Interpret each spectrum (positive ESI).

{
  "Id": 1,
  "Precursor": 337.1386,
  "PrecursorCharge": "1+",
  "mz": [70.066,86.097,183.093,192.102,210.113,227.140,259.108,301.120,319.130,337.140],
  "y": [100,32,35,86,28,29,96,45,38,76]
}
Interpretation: Reads as calcium adduct ion (CaC10H25N4O6+). RT = 7.4 min

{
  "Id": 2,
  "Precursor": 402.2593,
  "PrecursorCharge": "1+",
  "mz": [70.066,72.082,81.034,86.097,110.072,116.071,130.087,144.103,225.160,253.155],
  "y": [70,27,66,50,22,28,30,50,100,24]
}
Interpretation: Fragment formulas: 225.160 C12H21N2O2+, 81.034 C5H5O+, 70.066 C4H8N+. Tentative composition C19H36N3O6+. RT = 7.4 min

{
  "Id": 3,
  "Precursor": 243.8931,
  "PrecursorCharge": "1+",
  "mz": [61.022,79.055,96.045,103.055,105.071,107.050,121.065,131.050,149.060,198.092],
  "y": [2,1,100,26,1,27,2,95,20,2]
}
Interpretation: Unassigned. RT = 7.4 min

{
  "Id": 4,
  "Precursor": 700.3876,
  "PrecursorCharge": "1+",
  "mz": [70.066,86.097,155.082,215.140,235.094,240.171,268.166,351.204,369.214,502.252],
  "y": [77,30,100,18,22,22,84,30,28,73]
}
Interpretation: Low-mass fragments fit 155.082 C7H11N2O2+, 86.097 C5H12N+, 70.066 C4H8N+. Often a marker: 86.097 (leucine or isoleucine immonium), 70.066 (proline immonium); isomers are possible. RT = 7.4 min

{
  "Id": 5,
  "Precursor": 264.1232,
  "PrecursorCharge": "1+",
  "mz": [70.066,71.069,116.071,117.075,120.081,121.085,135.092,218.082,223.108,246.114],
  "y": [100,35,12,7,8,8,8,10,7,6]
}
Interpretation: Fragment formulas: 246.114 C14H16NO3+, 218.082 C12H12NO3+, 120.081 C8H10N+, 116.071 C5H10NO2+, 70.066 C4H8N+. C14H18NO4+; most likely C14H17NO4 as [M+H]+. No structure assigned. RT = 7.4 min

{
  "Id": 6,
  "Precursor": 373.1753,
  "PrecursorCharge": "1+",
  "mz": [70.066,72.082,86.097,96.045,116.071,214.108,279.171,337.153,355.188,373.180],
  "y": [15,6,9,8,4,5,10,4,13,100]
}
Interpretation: Low-mass fragments fit 96.045 C5H6NO+, 86.097 C5H12N+, 70.066 C4H8N+. Often a marker: 86.097 (leucine or isoleucine immonium), 70.066 (proline immonium); isomers are possible. RT = 7.4 min

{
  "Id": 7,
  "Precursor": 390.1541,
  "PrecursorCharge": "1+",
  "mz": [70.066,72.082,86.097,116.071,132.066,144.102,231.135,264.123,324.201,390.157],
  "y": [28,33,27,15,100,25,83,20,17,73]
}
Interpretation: Assigned ions: 132.066 C5H10NO3+, 72.082 C4H10N+, 70.066 C4H8N+. Tentative composition C20H24NO7+. RT = 7.4 min

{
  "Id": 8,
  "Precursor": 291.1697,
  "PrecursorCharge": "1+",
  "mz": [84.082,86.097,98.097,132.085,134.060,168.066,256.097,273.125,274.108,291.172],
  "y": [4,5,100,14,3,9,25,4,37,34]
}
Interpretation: Peaks explained: 168.066 C8H10NO3+, 98.097 C6H12N+, 86.097 C5H12N+. Tentative composition C16H23N2O3+. RT = 7.4 min

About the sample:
Source given for the study: cereal vinegar sediment (food)
MS platform: Q Exactive HF-X
Sample: extract: 80% methanol; material: cereal vinegar sediment; method: positive mode, HSS T3, Q Exactive HF-X
Dataset: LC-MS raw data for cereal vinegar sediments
